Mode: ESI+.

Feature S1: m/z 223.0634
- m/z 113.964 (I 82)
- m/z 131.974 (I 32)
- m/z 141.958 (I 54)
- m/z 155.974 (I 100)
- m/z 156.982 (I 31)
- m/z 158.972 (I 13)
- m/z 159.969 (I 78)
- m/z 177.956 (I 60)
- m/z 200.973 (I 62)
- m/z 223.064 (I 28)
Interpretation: Reads as inorganic or metal-containing ion. Estimated probability 0.80. It comes off at 413 s.

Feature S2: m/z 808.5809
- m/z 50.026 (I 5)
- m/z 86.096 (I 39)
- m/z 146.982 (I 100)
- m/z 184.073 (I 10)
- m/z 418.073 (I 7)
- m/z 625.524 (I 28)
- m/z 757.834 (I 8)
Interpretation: Ion C44H84NNaO8P+, likely [M+Na]+ of C44H84NO8P; structure open. Estimated probability 0.83. It comes off at 415 s.
Peaks:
- 86.096 C5H12N+
- 146.982 C2H5NaO4P+

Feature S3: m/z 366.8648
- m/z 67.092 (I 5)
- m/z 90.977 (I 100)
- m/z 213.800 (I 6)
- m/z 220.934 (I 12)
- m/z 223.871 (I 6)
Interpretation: Reads as inorganic or metal-containing ion. Estimated probability 0.65. It comes off at 427 s.

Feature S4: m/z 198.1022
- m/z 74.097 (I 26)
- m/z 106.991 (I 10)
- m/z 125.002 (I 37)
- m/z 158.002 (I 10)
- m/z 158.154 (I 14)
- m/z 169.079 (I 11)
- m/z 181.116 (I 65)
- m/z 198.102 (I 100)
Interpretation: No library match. No confident formula. It comes off at 443 s.

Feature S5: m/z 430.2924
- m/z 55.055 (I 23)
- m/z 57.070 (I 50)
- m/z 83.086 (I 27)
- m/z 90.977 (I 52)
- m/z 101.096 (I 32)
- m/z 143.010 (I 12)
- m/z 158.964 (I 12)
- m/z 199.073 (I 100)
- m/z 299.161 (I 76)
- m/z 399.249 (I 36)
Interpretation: Tentative composition C19H45NO7P+. Estimated probability 0.61. It comes off at 450 s.
Peaks:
- 55.055 C4H7+
- 57.070 C4H9+
- 83.086 C6H11+
- 101.096 C6H13O+
- 143.010 C2H8O5P+
- 199.073 C6H16O5P+
- 299.161 C12H28O6P+
- 399.249 C18H40O7P+

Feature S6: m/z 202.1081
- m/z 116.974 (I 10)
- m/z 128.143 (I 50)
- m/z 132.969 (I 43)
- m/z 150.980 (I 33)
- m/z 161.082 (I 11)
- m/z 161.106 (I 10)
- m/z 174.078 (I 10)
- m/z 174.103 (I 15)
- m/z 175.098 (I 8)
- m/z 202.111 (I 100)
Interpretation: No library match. No confident formula. Losses from the precursor: HCN to 175.098, C2H4 to 174.078. It comes off at 466 s.

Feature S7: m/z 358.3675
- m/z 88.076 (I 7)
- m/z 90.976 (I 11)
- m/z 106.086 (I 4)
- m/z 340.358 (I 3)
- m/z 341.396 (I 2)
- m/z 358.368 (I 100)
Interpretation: Composition C22H48NO2+; not identified further. Estimated probability 0.96. It comes off at 467 s.
Peaks:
- 88.076 C4H10NO+
- 106.086 C4H12NO2+
- 340.358 C22H46NO+
- 358.368 C22H48NO2+ (precursor)
Structure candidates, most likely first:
- 0.30 behenic-acid, CCCCCCCCCCCCCCCCCCCCCC(=O)O as [M+NH4]+
- 0.07 Stearyldiethanolamine, CCCCCCCCCCCCCCCCCCN(CCO)CCO as [M+H]+
- 0.63 something else

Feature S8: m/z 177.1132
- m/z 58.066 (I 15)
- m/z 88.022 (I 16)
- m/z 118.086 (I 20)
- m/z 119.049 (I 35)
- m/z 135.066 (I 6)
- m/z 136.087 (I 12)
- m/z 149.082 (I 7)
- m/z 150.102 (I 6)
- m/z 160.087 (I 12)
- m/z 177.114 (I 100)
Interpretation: Tentative composition C9H13N4+. Another ion of the same compound would help confirm this. Estimated probability 0.83. It comes off at 473 s.
Peaks:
- 58.066 C3H8N+
- 135.066 C6H7N4+
- 136.087 C7H10N3+
- 149.082 C7H9N4+
- 150.102 C8H12N3+
- 160.087 C9H10N3+
- 177.114 C9H13N4+ (precursor)

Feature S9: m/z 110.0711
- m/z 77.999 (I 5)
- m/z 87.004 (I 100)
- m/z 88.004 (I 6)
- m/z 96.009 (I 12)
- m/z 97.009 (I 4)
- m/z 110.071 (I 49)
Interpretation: Ion C5H8N3+, likely [M+H]+ of C5H7N3; structure open. Some main peaks are unassigned, so the spectrum may be mixed. It comes off at 476 s.

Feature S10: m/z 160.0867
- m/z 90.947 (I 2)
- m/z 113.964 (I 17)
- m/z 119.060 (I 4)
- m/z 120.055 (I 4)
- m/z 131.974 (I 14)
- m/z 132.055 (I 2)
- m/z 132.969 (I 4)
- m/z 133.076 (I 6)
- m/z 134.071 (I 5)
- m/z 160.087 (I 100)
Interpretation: Ion C9H10N3+, likely [M+H]+ of C9H9N3; structure open. It comes off at 476 s.

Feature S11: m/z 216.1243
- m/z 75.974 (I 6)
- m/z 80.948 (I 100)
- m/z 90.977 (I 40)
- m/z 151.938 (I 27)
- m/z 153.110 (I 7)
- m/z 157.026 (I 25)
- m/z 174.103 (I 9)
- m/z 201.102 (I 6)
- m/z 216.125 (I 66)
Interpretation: Tentative composition C11H14N5+. Another ion of the same compound would help confirm this. Some main peaks are unassigned, so the spectrum may be mixed. It comes off at 481 s.

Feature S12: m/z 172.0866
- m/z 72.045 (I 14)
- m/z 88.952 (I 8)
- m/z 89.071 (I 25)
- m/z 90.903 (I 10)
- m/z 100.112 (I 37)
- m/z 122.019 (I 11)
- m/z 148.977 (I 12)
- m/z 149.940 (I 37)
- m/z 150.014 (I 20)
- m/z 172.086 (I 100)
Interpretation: Tentative composition C10H10N3+. Another ion of the same compound would help confirm this. It comes off at 485 s.

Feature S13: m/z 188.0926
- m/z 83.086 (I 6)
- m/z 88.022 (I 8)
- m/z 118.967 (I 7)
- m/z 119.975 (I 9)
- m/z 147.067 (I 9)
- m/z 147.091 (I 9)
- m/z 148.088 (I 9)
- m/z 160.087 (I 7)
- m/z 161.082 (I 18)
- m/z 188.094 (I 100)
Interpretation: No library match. No confident formula. Losses from the precursor: HCN to 161.082. It comes off at 491 s.

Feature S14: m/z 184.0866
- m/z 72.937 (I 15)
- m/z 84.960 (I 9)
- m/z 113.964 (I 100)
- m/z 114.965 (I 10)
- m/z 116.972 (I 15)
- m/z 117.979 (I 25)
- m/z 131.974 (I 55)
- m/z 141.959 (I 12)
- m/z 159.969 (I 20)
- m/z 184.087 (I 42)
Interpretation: Reads as inorganic or metal-containing ion. Estimated probability 0.80. It comes off at 492 s.

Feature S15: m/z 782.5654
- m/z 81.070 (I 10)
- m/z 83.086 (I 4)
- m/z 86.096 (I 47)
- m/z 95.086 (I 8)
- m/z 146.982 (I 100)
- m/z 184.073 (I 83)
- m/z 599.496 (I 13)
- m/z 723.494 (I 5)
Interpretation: Ion C42H82NNaO8P+, likely [M+Na]+ of C42H82NO8P; structure open. Estimated probability 0.74. It comes off at 502 s.
Peaks:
- 81.070 C6H9+
- 83.086 C6H11+
- 86.096 C5H12N+
- 95.086 C7H11+
- 146.982 C2H5NaO4P+
- 723.494 C39H73NaO8P+

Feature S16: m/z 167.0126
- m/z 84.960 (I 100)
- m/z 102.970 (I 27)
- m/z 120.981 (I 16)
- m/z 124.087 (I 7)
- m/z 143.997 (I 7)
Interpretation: Reads as inorganic or metal-containing ion. Estimated probability 0.80. It comes off at 505 s.

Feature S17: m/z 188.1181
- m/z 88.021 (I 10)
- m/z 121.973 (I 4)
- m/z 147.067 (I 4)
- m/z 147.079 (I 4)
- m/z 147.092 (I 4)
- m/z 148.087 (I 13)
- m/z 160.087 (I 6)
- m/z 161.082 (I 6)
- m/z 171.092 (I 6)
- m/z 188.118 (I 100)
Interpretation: Tentative composition C11H14N3+. Estimated probability 0.88. It comes off at 510 s.
Peaks:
- 147.079 C8H9N3+•
- 147.092 C9H11N2+
- 148.087 C8H10N3+
- 160.087 C9H10N3+
- 171.092 C11H11N2+
- 188.118 C11H14N3+ (precursor)

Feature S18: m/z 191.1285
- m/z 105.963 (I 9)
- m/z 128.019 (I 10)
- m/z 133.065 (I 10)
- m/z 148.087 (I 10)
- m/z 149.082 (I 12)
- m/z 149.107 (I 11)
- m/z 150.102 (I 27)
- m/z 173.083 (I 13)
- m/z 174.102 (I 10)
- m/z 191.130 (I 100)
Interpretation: Tentative composition C10H15N4+. Another ion of the same compound would help confirm this. It comes off at 513 s.

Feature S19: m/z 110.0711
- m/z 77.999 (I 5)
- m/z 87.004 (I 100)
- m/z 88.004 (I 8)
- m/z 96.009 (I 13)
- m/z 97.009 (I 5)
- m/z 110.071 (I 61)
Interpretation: Ion C5H8N3+, likely [M+H]+ of C5H7N3; structure open. Some main peaks are unassigned, so the spectrum may be mixed. It comes off at 513 s.

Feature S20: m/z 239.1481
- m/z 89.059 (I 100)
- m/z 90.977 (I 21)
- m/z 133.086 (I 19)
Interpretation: Likely pentaethylene glycol, OCCOCCOCCOCCOCCO (C10H22O6, [M+H]+). This scan alone may not settle the call. Estimated probability 0.77. It comes off at 516 s.
Peaks:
- 89.059 C4H9O2+ (*CCOCCO)
- 133.086 C6H13O3+ (*CCOCCOCCO)
Structure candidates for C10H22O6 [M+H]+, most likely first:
- 0.77 pentaethylene glycol, OCCOCCOCCOCCOCCO
- 0.23 something else

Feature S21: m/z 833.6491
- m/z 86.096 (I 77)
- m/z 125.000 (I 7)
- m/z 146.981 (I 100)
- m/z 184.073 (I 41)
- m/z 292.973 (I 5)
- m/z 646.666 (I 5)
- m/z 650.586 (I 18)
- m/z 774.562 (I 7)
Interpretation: A weak lead: SM 42:3;O2, C47H91N2O6P, [M+Na]+. Estimated probability 0.67. It comes off at 527 s.
Peaks:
- 86.096 C5H12N+
- 146.981 C2H5NaO4P+

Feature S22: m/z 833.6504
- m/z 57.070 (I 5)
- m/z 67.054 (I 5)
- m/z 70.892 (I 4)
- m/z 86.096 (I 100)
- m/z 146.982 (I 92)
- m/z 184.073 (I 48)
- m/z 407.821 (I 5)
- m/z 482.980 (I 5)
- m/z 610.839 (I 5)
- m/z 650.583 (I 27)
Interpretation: A weak lead: SM 42:3;O2, C47H91N2O6P, [M+Na]+. Estimated probability 0.68. It comes off at 558 s.
Peaks:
- 57.070 C4H9+
- 67.054 C5H7+
- 86.096 C5H12N+
- 146.982 C2H5NaO4P+

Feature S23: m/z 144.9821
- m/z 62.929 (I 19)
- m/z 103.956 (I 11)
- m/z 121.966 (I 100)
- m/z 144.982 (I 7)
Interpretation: Reads as inorganic or metal-containing ion. Estimated probability 0.80. It comes off at 647 s.

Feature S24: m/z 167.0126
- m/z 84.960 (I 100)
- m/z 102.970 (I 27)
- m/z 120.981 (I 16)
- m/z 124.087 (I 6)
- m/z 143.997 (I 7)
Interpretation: Reads as inorganic or metal-containing ion. Estimated probability 0.80. It comes off at 773 s.

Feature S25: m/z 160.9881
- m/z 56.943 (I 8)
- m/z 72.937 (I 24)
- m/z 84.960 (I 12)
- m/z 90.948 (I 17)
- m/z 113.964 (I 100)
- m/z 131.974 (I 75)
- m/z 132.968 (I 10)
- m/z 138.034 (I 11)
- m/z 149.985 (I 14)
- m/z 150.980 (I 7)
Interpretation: Reads as inorganic or metal-containing ion. Estimated probability 0.80. It comes off at 780 s.

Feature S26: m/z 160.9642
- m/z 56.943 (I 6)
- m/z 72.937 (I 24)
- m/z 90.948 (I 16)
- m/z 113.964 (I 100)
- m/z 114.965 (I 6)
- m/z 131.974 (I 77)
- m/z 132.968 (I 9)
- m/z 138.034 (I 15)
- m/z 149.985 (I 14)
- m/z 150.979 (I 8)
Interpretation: Reads as inorganic or metal-containing ion. Estimated probability 0.80. It comes off at 788 s.

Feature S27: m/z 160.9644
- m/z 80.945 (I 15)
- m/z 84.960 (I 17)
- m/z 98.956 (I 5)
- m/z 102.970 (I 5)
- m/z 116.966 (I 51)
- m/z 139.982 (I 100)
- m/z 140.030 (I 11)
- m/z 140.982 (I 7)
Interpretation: Reads as inorganic or metal-containing ion. Estimated probability 0.80. It comes off at 859 s.

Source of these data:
Sample origin: Homo sapiens
Mass spectrometer: Q Exactive
Material: serum (NIST SRM 1950)
Dose: dilution factor 125
Extract: 80% ethanol
Method: Kinetex 2.6 um C18
Title: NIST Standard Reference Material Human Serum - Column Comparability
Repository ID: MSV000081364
